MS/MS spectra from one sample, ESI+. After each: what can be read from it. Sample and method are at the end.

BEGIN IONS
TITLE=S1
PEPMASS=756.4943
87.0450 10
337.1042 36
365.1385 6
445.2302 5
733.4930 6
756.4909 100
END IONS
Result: Formula candidates: C37H74NO12S+ 0.22. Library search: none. It comes off at 10.3 min.

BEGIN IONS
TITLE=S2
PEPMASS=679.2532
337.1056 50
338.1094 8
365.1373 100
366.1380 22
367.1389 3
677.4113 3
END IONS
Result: Formula candidates: C26H44N2NaO17+ 0.11. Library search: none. It comes off at 10.5 min.

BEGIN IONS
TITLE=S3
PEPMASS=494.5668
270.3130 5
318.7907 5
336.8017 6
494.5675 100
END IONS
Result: Ion formula probably C34H72N+. It comes off at 11.7 min.

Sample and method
Source given for the study: food metagenome
Mass spectrometer: maXis
Run details: method: C18 RP-UHPLC, positive mode, Bruker maXis Impact; beverage category: kombucha; extract: ethanol extraction; material: blueberry kombucha (homemade)
Title: GFOP beverage
